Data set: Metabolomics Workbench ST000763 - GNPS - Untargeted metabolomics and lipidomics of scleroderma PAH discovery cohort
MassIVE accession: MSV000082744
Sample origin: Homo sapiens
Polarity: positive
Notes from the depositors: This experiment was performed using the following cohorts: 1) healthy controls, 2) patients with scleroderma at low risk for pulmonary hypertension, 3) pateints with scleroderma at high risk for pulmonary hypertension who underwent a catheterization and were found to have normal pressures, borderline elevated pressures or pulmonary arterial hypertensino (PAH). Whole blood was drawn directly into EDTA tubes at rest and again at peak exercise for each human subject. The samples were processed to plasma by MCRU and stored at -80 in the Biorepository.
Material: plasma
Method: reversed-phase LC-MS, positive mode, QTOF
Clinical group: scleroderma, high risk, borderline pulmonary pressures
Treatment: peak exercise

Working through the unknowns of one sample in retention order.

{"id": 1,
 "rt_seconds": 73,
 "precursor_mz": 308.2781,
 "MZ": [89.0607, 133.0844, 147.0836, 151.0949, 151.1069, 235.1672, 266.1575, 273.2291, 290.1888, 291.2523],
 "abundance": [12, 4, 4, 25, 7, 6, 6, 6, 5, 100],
 "label": ["", "", "", "", "", "", "", "", "", "C16H35O4+ loss of NH3"]}
Call: Best ion formula, uncertain: C16H38NO4+. The call may need more than this one scan. Estimated probability 0.60.
Candidates for C16H34O4 [M+NH4]+, with the chance of each: 2-[2-(2-decoxyethoxy)ethoxy]ethanol, CCCCCCCCCCOCCOCCOCCO 0.21; 2-[2-(2-decan-2-yloxyethoxy)ethoxy]ethanol, CCCCCCCCC(C)OCCOCCOCCO 0.10; something else 0.69

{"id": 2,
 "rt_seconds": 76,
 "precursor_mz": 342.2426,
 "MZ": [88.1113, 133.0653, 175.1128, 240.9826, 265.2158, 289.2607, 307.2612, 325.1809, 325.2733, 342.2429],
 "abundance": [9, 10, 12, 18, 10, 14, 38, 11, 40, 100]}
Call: Best ion formula, uncertain: C22H32NO2+.

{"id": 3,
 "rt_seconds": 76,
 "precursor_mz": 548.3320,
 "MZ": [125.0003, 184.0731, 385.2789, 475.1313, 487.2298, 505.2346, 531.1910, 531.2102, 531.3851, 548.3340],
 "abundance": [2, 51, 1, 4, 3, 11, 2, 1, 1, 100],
 "label": ["", "C5H15NO4P+", "", "", "", "", "", "", "", "C27H51NO8P+ (precursor)"]}
Call: Best ion formula, uncertain: C27H51NO8P+. Estimated probability 0.82.
